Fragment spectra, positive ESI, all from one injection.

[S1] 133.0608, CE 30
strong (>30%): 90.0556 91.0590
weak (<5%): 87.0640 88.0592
Ion formula C4H9N2O3+; adduct and structure open. The spectrum may be mixed. Retention time: 639 s.

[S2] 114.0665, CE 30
strong (>30%): 114.0666 [precursor]
medium (5-30%): 86.0719 [C3H8N3+ (loss of CO)]
weak (<5%): 71.0165 72.0451 [C3H6NO+ (loss of CH2N2)] 82.0658
Best ion formula, uncertain: C4H8N3O+. Retention time: 639 s.
Possible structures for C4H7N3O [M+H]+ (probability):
Creatinine, Cn1cc(O)nc1N 0.16
not listed 0.84

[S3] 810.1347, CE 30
strong (>30%): 97.0289 [C5H5O2+] 130.0500 [C5H8NO3+] 147.0765 [C5H11N2O3+] 184.0734 [C5H15NO4P+] 303.1373
medium (5-30%): 84.0450 [C4H6NO+] 98.0323 136.0619 [C5H6N5+] 148.0796 159.0587 [C6H11N2OS+] 184.0971 201.0692 428.0372
weak (<5%): 131.0535
[M+H]+ of C23H38N7O17P3S; a weak lead is CC(=O)SCCNC(=O)CCNC(=O)C(O)C(C)(C)COP(=O)(O)OP(=O)(O)OCC1OC(n2cnc3c(N)ncnc32)C(OP(=O)(O)O)C1O or something close to it. Class: Fatty Acyls. Retention time: 640 s.
Possible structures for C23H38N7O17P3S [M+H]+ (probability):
Acetyl-CoA, CC(=O)SCCNC(=O)CCNC(=O)C(O)C(C)(C)COP(=O)(O)OP(=O)(O)OCC1OC(n2cnc3c(N)ncnc32)C(O)C1OP(=O)(O)O 0.30
CC(=O)SCCNC(=O)CCNC(=O)C(O)C(C)(C)COP(=O)(O)OP(=O)(O)OCC1OC(n2cnc3c(N)ncnc32)C(OP(=O)(O)O)C1O 0.04
CC(C)(COP(=O)(O)OP(=O)(O)OCC1OC(n2cnc3c(N)ncnc32)C(O)C1OP(=O)(O)O)C(O)C(=O)NCCC(=O)NCCSCC=O 0.04
not listed 0.62

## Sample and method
Source: Mus musculus
Mass spectrometer: Thermo Q Exactive HF-X Orbitrap
Sample: extract: acetonitrile/methanol/water 4/4/2; genotype: hepatic Pptc7 knockout; method: HILIC positive mode; material: Liver; treatment: fasting 18 h
Study: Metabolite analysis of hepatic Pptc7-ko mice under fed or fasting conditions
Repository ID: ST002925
